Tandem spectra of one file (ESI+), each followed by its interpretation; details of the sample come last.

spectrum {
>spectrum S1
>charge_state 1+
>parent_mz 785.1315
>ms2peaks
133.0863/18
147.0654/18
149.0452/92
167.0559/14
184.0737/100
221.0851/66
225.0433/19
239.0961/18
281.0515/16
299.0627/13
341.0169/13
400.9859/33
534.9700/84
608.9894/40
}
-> Small ions: 147.0654 C6H11O4+, 133.0863 C6H13O3+. Commonly read as 133.0863 (polyethylene glycol unit), though other structures fit. Observed at 20.1 min.

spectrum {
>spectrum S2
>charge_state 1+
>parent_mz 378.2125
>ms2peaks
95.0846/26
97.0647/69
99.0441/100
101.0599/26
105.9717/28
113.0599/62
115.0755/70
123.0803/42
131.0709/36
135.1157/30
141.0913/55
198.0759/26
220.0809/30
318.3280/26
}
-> Best ion formula, uncertain: C17H32NO8+. A better scan would help confirm this. Estimated probability 0.79. Observed at 20.2 min.
Fragment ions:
  220.0809: C8H14NO6+
  198.0759: C9H12NO4+
  141.0913: C8H13O2+
  131.0709: C6H11O3+
  123.0803: C8H11O+
  115.0755: C6H11O2+
  113.0599: C6H9O2+
  101.0599: C5H9O2+
  99.0441: C5H7O2+
  97.0647: C6H9O+
  95.0846: C7H11+

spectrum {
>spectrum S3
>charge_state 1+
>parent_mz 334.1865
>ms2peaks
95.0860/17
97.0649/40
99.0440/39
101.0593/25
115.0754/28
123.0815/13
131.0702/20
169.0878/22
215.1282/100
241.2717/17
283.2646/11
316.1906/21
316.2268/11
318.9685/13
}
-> Ranked ion formulas (unconfirmed): C15H28NO7+, score 0.55. If C15H28NO7+: fragment formulas: 215.1282 C11H19O4+, 131.0702 C6H11O3+, 123.0815 C8H11O+, 115.0754 C6H11O2+, 101.0593 C5H9O2+, 99.0440 C5H7O2+, 97.0649 C6H9O+, 95.0860 C7H11+. Observed at 20.2 min.

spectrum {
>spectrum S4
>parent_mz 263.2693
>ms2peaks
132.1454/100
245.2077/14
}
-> Best ion formula, uncertain: C14H35N2O2+. A better scan would help confirm this. Much of the strong signal is not assigned to this ion. Observed at 20.2 min.

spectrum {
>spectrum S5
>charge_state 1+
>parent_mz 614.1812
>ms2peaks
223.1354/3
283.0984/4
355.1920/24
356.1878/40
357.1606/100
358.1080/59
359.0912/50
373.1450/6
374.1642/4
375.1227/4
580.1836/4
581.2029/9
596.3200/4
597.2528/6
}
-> Ranked ion formulas (unconfirmed): C29H32N3O10S+, score 0.14. Observed at 20.4 min.

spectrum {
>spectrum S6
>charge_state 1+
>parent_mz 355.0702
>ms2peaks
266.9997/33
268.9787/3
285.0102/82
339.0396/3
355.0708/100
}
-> Reads as siloxane background ion. Estimated probability 0.95. Observed at 20.4 min.

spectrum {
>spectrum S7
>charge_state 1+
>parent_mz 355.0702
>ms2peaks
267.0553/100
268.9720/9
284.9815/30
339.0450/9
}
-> Reads as siloxane background ion. A better scan would help confirm this. Estimated probability 0.93. Observed at 20.4 min.

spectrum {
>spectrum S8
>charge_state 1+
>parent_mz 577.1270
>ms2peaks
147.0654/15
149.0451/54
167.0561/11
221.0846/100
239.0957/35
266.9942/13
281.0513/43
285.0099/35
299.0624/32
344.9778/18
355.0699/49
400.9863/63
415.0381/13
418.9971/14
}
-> Small ions: 147.0654 C6H11O4+. Observed at 20.4 min.

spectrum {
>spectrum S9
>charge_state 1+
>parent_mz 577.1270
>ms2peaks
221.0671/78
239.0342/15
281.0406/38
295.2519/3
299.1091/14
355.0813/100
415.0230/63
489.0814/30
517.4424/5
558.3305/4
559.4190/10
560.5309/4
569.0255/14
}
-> Reads as siloxane background ion. A better scan would help confirm this. Estimated probability 0.93. Observed at 20.5 min.

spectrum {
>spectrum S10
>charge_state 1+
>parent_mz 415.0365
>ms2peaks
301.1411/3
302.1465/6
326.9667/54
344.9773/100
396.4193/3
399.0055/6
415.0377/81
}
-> Reads as inorganic or metal-containing ion. Estimated probability 0.80. Observed at 20.5 min.

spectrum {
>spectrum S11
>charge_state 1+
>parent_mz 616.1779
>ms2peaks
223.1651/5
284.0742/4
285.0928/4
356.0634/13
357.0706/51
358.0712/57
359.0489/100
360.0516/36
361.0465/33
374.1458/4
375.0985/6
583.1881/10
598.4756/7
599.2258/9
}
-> Ranked ion formulas (unconfirmed): C28H30N3O13+, score 0.28. Observed at 20.5 min.

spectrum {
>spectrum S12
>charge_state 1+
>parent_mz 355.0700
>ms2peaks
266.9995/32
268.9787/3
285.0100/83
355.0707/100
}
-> Reads as siloxane background ion. Estimated probability 0.95. Observed at 20.6 min.

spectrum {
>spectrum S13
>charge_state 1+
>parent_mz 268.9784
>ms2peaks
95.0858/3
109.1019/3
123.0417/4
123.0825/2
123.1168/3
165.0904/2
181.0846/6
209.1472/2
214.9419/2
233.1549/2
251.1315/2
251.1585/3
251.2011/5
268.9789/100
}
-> No confident match or formula. Observed at 20.6 min.

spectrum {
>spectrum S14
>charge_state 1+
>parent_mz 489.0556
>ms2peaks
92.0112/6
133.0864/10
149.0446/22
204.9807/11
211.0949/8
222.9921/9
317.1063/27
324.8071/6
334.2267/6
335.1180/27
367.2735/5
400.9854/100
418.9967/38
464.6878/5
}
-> Small ions: 149.0446 C5H9O5+, 133.0864 C6H13O3+. Observed at 20.6 min.

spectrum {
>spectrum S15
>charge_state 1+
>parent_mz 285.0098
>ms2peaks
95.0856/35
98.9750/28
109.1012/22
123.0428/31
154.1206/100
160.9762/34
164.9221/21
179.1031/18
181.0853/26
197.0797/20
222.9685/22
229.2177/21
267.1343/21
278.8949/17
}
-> Unknown. Observed at 20.7 min.

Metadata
Acquired on: LTQ Velos ETD
This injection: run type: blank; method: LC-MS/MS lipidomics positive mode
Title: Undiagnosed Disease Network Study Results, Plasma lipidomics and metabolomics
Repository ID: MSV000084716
